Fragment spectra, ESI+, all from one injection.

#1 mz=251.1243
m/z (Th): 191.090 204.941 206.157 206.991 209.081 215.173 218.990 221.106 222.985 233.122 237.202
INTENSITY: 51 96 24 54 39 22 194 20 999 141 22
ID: Tentative composition C12H20NaO4+. Another ion of the same compound would help confirm this. Some main peaks are unassigned, so the spectrum may be mixed. RT 9.1 min.

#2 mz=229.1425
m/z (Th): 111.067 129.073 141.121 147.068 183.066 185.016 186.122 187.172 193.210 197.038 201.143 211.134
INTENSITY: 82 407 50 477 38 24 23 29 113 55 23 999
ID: Tentative composition C12H21O4+. This scan alone may not settle the call. RT 9.1 min.
Assigned peaks: m/z 211.134 C12H19O3+

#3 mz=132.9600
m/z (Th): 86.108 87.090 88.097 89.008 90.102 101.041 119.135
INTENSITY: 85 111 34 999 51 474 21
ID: Likely inorganic or metal-containing ion. This scan alone may not settle the call. RT 9.4 min.

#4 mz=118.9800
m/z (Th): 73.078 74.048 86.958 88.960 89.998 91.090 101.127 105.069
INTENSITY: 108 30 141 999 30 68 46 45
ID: Likely inorganic or metal-containing ion. This scan alone may not settle the call. RT 9.5 min.

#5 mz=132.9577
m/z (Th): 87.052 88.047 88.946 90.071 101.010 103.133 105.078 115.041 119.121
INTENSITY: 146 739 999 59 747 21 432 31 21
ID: Likely inorganic or metal-containing ion. This scan alone may not settle the call. RT 9.8 min.

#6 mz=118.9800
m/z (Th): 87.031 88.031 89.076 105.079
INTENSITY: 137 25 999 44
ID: Likely inorganic or metal-containing ion. This scan alone may not settle the call. RT 10.1 min.

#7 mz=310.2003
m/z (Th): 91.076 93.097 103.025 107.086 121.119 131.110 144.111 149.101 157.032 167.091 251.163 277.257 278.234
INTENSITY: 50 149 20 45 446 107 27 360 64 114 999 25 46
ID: Tentative composition C15H29NNaO4+. Another ion of the same compound would help confirm this. RT 10.3 min.
Assigned peaks: m/z 91.076 C4H11O2+ | m/z 107.086 C8H11+

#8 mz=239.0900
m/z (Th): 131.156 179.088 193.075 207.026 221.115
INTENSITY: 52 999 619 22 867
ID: Tentative composition C12H15O5+. This scan alone may not settle the call. Some main peaks are unassigned, so the spectrum may be mixed. RT 10.4 min.

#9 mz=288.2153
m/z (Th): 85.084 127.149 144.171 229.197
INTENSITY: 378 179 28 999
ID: Tentative composition C15H30NO4+. This scan alone may not settle the call. Some main peaks are unassigned, so the spectrum may be mixed. RT 10.4 min.

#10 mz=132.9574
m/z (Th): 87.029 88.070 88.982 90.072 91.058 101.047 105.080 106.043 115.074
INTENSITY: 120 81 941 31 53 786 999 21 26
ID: Likely inorganic or metal-containing ion. This scan alone may not settle the call. RT 10.6 min.

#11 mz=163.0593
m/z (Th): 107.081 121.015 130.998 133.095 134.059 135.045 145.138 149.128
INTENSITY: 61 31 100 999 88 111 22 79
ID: Tentative composition C6H11O5+. This scan alone may not settle the call. Some main peaks are unassigned, so the spectrum may be mixed. RT 10.6 min.

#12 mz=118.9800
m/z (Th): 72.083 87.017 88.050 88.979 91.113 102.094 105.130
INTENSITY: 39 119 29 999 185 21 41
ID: Likely inorganic or metal-containing ion. This scan alone may not settle the call. RT 10.8 min.

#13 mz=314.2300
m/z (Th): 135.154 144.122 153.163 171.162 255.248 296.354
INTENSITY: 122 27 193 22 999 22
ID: Tentative composition C17H32NO4+. This scan alone may not settle the call. Some main peaks are unassigned, so the spectrum may be mixed. RT 10.8 min.

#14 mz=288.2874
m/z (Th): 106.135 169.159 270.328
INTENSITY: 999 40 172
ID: Tentative composition C17H38NO2+. This scan alone may not settle the call. Some main peaks are unassigned, so the spectrum may be mixed. RT 10.9 min.

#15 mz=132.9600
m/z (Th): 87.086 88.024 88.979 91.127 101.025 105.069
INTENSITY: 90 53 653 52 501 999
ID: Likely inorganic or metal-containing ion. This scan alone may not settle the call. RT 10.9 min.

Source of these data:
Acquired on: LTQ Orbitrap Velos (Thermo Scientific)
Study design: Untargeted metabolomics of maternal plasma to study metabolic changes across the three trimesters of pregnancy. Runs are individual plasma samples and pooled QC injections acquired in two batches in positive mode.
This injection: run type: pooled QC
Study: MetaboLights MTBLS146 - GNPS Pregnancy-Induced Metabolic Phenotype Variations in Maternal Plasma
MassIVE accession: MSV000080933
